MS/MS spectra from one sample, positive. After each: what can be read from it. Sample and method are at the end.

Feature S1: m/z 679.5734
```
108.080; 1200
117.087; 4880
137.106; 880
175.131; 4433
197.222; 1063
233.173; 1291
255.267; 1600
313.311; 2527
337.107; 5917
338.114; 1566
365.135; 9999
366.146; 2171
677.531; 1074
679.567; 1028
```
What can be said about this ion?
Best ion formula, uncertain: C38H79O9+. tR 6.8 min.

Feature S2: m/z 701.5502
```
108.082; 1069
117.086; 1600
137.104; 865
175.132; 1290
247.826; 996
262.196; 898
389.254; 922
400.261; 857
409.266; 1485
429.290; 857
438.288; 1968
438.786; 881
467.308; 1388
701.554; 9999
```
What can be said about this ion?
Best ion formula, uncertain: C38H78NaO9+. This ion alone may not settle the call. tR 6.8 min.

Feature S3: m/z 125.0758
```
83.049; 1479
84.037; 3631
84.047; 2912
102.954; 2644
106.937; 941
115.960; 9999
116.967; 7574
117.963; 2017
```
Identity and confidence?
Likely inorganic or metal-containing ion. (p = 0.80). tR 7.5 min.

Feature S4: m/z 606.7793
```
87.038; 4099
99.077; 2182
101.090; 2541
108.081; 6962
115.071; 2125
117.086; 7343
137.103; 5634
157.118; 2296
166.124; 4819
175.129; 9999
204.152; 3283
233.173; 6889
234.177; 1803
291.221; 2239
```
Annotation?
By mass alone: 108.081 C7H10N+. Formula: undetermined. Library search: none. tR 7.1 min.

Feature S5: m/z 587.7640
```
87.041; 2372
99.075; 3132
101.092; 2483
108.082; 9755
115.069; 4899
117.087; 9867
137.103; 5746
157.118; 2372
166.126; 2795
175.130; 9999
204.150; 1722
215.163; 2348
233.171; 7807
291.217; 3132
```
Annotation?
By mass alone: 108.082 C7H10N+. Formula: undetermined. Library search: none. tR 6.9 min.

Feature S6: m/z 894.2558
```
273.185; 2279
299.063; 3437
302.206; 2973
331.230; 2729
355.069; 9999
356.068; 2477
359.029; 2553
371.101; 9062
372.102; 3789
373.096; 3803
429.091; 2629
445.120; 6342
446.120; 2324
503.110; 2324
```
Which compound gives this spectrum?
Likely siloxane background ion. (p = 0.95). tR 6.8 min.

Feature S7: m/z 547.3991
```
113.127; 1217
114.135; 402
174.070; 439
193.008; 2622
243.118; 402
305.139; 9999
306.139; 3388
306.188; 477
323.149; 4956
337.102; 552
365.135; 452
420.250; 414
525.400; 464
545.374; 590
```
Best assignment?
Likely formula C33H54O6 ([M+H]+, ion C33H55O6+). This scan alone may not settle the call. (p = 0.82). tR 7.2 min.
Peaks:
m/z 243.118 C19H15+
m/z 305.139 C17H21O5+
m/z 323.149 C17H23O6+
Candidates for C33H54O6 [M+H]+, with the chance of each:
Tris(2-ethylhexyl)trimellitate, CCCCC(CC)COC(=O)c1ccc(C(=O)OCC(CC)CCCC)c(C(=O)OCC(CC)CCCC)c1 0.31
trioctyl benzene-1,2,4-tricarboxylate, CCCCCCCCOC(=O)c1ccc(C(=O)OCCCCCCCC)c(C(=O)OCCCCCCCC)c1 0.15
tris(2-methylheptyl) benzene-1,2,4-tricarboxylate, CCCCCC(C)COC(=O)c1ccc(C(=O)OCC(C)CCCCC)c(C(=O)OCC(C)CCCCC)c1 0.09
trioctan-2-yl benzene-1,2,4-tricarboxylate, CCCCCCC(C)OC(=O)c1ccc(C(=O)OC(C)CCCCCC)c(C(=O)OC(C)CCCCCC)c1 0.03
none of these 0.42

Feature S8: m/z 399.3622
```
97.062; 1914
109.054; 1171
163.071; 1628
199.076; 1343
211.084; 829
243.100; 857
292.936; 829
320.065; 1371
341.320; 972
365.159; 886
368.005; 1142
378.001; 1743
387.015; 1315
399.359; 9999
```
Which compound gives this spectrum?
Best ion formula, uncertain: C28H47O+. This scan alone may not settle the call. tR 7.0 min.

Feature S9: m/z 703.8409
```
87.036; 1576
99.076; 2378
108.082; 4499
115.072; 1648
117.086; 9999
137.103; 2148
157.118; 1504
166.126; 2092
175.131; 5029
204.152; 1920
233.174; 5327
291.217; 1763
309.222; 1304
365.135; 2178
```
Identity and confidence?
By mass alone: 108.082 C7H10N+. Formula: undetermined. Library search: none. tR 7.2 min.

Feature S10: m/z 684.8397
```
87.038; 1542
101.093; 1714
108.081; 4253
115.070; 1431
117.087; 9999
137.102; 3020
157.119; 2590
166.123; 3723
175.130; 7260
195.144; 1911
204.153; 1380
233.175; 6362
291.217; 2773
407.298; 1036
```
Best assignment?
By mass alone: 166.123 C10H16NO+, 108.081 C7H10N+. Formula: undetermined. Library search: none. tR 6.8 min.

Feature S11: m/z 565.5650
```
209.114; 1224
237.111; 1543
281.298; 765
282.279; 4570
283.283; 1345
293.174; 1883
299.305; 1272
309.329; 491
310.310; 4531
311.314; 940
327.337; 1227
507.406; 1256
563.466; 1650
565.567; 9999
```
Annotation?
Tentatively N-[2-(hexadecanoylamino)ethyl]octadecanamide, CCCCCCCCCCCCCCCCCC(=O)NCCNC(=O)CCCCCCCCCCCCCCC or a related isomer (C36H72N2O2, [M+H]+). This scan alone may not settle the call. (p = 0.69). tR 7.4 min.
Peaks:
m/z 282.279 C18H36NO+
m/z 299.305 C18H39N2O+
m/z 310.310 C20H40NO+
m/z 327.337 C20H43N2O+
m/z 565.567 C36H73N2O2+ (precursor)
Candidates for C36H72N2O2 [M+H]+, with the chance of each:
N-[2-(hexadecanoylamino)ethyl]octadecanamide, CCCCCCCCCCCCCCCCCC(=O)NCCNC(=O)CCCCCCCCCCCCCCC 0.69
none of these 0.31

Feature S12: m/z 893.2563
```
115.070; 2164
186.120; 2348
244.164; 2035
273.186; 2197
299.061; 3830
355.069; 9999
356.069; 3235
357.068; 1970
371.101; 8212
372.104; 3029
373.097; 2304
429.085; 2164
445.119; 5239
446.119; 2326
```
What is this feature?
Likely siloxane background ion. This scan alone may not settle the call. (p = 0.93). tR 6.8 min.

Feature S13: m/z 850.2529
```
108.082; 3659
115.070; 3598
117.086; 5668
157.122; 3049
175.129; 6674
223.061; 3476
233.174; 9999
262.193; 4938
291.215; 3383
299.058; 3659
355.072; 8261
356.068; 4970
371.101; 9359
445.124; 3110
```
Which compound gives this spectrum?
Likely siloxane background ion. This scan alone may not settle the call. (p = 0.93). tR 6.8 min.

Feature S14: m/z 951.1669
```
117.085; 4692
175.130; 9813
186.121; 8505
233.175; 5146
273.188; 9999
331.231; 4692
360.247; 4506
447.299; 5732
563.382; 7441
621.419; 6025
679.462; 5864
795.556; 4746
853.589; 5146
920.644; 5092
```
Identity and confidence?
Formula: undetermined. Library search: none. tR 7.1 min.

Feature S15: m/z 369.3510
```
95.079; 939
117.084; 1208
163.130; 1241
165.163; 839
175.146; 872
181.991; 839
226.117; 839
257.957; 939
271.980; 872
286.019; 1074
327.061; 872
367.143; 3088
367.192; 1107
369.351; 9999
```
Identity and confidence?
The ion is C27H45+. This scan alone may not settle the call. tR 7.0 min.

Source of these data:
Organism or sample type: Homo sapiens
Mass spectrometer: maXis
Sample: material: skin; clinical group: healthy
Project: DrugMetabolism
Keywords: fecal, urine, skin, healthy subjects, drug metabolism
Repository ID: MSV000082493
